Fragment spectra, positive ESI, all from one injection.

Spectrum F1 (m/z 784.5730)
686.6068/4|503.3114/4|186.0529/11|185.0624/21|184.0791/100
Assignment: Tentative composition C44H81NO8P+. What was isolated is the M+2 isotope of that ion. Eluted at 3049 s.

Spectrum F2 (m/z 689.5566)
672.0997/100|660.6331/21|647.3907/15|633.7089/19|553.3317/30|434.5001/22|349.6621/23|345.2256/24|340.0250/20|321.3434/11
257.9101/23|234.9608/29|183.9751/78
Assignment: Tentative composition C38H78N2O6P+. Eluted at 2787 s.

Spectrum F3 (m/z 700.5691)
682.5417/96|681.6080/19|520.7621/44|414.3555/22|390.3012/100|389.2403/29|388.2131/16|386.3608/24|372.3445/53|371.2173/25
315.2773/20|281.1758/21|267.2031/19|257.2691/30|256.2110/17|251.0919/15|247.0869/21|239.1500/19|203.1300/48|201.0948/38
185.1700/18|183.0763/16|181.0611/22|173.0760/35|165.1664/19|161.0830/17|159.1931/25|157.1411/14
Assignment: The ion is C40H78NO8+. A better scan would help confirm this. Eluted at 3100 s.

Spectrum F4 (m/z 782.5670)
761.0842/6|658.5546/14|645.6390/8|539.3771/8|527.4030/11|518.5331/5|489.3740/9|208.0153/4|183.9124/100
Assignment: Tentative composition C44H81NO8P+. Some main peaks are unassigned, so the spectrum may be mixed. Eluted at 3041 s.

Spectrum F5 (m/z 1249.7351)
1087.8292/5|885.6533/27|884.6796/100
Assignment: Tentatively CCCCCCCCCCCCCC=CC(O)C(COC1OC(CO)C(OC2OC(CO)C(OC3OC(CO)C(O)C(O)C3NC(C)=O)C(OC3OC(CO)C(O)C(O)C3O)C2O)C(O)C1O)NC(=O)CCCCCCCCCCCCCCC or a related isomer (C60H110N2O23, [M+Na]+). A better scan would help confirm this. Eluted at 2754 s.

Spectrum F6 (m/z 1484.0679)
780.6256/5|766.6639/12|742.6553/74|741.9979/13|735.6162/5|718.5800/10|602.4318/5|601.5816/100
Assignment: Tentative composition C82H153N2O16P2+. Another ion of the same compound would help confirm this. Some main peaks are unassigned, so the spectrum may be mixed. Eluted at 3209 s.

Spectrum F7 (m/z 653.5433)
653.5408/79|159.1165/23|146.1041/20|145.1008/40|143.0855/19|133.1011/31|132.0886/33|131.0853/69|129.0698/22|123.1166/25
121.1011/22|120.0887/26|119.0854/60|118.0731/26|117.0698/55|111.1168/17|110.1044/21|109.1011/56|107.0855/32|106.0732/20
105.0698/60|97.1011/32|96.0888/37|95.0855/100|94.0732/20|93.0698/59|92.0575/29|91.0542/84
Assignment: By mass alone: 159.1165 C12H15+, 145.1008 C11H13+, 143.0855 C11H11+, 133.1011 C10H13+, 131.0853 C10H11+, 129.0698 C10H9+, 123.1166 C9H15+, 121.1011 C9H13+, 119.0854 C9H11+, 117.0698 C9H9+, 111.1168 C8H15+, 109.1011 C8H13+, 107.0855 C8H11+, 105.0698 C8H9+, 97.1011 C7H13+, 95.0855 C7H11+, 93.0698 C7H9+, 91.0542 C7H7+. Ranked ion formulas (unconfirmed): C38H73N2O6+ 0.23. Eluted at 2937 s.

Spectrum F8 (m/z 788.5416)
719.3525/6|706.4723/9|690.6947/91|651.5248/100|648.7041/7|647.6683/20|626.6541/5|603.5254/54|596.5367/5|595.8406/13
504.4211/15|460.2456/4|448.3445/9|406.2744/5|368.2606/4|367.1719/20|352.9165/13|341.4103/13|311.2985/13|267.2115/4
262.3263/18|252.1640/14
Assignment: Tentative composition C42H79NO10P+. Eluted at 2998 s.

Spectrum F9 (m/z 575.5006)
575.5028/80 = C37H67O4+ (precursor)|263.2367/21 = C18H31O+|245.2257/6 = C18H29+|239.2366/15 = C16H31O+|175.1479/9 = C13H19+|163.1479/9 = C12H19+|161.1323/11 = C12H17+|153.1273/5 = C10H17O+|151.1480/8 = C11H19+|149.1324/10 = C11H17+
147.1167/11 = C11H15+|137.1323/18 = C10H17+|135.1167/14 = C10H15+|133.1011/16 = C10H13+|123.1167/41 = C9H15+|121.1011/20 = C9H13+|119.0854/9 = C9H11+|111.1168/7 = C8H15+|109.1011/62 = C8H13+|107.0855/15 = C8H11+
105.0699/7 = C8H9+|97.1012/22 = C7H13+|95.0855/100 = C7H11+|93.0699/18 = C7H9+|91.0542/8 = C7H7+
Assignment: Tentative composition C37H67O4+. Eluted at 3169 s.

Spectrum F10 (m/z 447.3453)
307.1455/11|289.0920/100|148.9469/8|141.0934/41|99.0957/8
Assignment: Tentative composition C28H47O4+. Some main peaks are unassigned, so the spectrum may be mixed. Eluted at 2794 s.

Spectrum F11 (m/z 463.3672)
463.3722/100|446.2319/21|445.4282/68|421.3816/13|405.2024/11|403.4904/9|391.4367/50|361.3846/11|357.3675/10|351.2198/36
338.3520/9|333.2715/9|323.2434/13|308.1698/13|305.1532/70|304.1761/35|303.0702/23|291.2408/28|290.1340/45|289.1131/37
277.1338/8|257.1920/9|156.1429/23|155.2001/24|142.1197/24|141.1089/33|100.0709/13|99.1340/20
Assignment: Unassigned. Eluted at 2848 s.

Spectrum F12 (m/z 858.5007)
717.4833/57|695.5026/6|505.2321/5|487.2204/17 = C25H37NaO6P+|207.9974/9 = C3H8NNaO6P+|176.9919/5 = C3H7NaO5P+|164.0079/67 = C2H8NNaO4P+|159.1166/5 = C12H15+|145.9974/7 = C2H6NNaO3P+|145.1009/8 = C11H13+
143.0851/4 = C11H11+|133.1009/6 = C10H13+|131.0852/14 = C10H11+|129.0694/5 = C10H9+|120.9658/100|119.0853/12 = C9H11+|117.0696/10 = C9H9+|107.0852/5 = C8H11+|105.0697/12 = C8H9+|95.0854/5 = C7H11+
93.0697/12 = C7H9+|91.0541/15 = C7H7+
Assignment: Tentative composition C49H74NNaO8P+. Likely class: Glycerophospholipids. Eluted at 2831 s.

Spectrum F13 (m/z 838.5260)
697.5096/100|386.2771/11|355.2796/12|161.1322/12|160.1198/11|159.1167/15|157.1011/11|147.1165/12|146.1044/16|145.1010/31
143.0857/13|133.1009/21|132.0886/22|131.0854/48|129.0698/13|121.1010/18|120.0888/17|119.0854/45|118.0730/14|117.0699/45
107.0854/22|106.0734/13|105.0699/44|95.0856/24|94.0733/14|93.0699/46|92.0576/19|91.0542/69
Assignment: Tentative composition C49H75NO8P+. What was isolated is the M+2 isotope of that ion. Eluted at 2823 s.

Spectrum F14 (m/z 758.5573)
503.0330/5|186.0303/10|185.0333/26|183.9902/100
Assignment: Tentative composition C42H79NO8P+. What was isolated is the M+2 isotope of that ion. Eluted at 2845 s.

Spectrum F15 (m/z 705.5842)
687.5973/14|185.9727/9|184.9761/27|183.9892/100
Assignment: The ion is C39H82N2O6P+. A better scan would help confirm this. Eluted at 2956 s.

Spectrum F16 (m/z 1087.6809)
1087.6860/100 = C54H100N2NaO18+ (precursor)|885.6101/17|884.6071/53 = C46H87NNaO13+|722.5529/2|568.1843/6|550.1746/3
Assignment: Tentatively CCCCCCCCCCCCCC=CC(O)C(COC1OC(CO)C(OC2OC(CO)C(O)C(OC3OC(CO)C(O)C(O)C3NC(C)=O)C2O)C(O)C1O)NC(=O)CCCCCCCCCCCCCCC or a related isomer (C54H100N2O18, [M+Na]+). Eluted at 2857 s.
Structure candidates for C54H100N2O18 [M+Na]+, most likely first: CCCCCCCCCCCCCC=CC(O)C(COC1OC(CO)C(OC2OC(CO)C(O)C(OC3OC(CO)C(O)C(O)C3NC(C)=O)C2O)C(O)C1O)NC(=O)CCCCCCCCCCCCCCC (0.11); GA2 d18:1/16:0, CCCCCCCCCCCCCC=CC(O)C(COC1OC(CO)C(OC2OC(CO)C(OC3OC(CO)C(O)C(O)C3NC(C)=O)C(O)C2O)C(O)C1O)NC(=O)CCCCCCCCCCCCCCC (0.08); GA2 d18:0/16:1, CCCCCCC=CCCCCCCCC(=O)NC(COC1OC(CO)C(OC2OC(CO)C(OC3OC(CO)C(O)C(O)C3NC(C)=O)C(O)C2O)C(O)C1O)C(O)CCCCCCCCCCCCCCC (0.08); GA2 d20:0/14:1, CCCCC=CCCCCCCCC(=O)NC(COC1OC(CO)C(OC2OC(CO)C(OC3OC(CO)C(O)C(O)C3NC(C)=O)C(O)C2O)C(O)C1O)C(O)CCCCCCCCCCCCCCCCC (0.04); other (0.69)

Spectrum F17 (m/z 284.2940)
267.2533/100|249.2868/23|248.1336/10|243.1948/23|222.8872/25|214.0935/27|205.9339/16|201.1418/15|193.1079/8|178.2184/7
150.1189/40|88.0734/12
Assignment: Tentative composition C18H38NO+. Some main peaks are unassigned, so the spectrum may be mixed. Eluted at 2796 s.

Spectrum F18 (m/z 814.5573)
771.5405/86 = C42H78NO9P+•|770.5043/16|755.6266/19|754.5564/5|716.4788/28 = C42H69O7P+•|691.6799/7|690.5945/4|674.5742/5|673.6235/84|672.6743/12
629.5757/100|530.4630/4
Assignment: Tentative composition C44H81NO10P+. Eluted at 3148 s.

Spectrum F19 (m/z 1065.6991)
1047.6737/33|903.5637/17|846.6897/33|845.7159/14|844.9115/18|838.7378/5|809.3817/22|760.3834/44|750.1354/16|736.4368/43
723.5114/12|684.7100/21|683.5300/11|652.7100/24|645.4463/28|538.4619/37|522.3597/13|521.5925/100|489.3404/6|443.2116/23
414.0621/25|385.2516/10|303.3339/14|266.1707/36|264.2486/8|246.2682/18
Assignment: Tentative composition C54H101N2O18+. Another ion of the same compound would help confirm this. Eluted at 2856 s.

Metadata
Sample origin: Mus musculus
Mass spectrometer: LTQ Orbitrap Velos
Study design: Lipidomics of C57BL/6J mouse cortex after infection with wild-type West Nile virus, an E218A mutant, or mock inoculation with PBS. Samples were collected at 1, 2, 4 and 6 days after infection with 5 mice per group.
Preparation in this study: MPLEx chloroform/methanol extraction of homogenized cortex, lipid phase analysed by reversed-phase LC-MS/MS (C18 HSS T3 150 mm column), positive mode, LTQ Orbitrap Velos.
Strain: C57BL/6J
Extract: MPLEx chloroform/methanol, lipid phase
Material: brain cortex
Treatment: wild-type West Nile virus
Method: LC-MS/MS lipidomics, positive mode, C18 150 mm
Time: 6 days
Study: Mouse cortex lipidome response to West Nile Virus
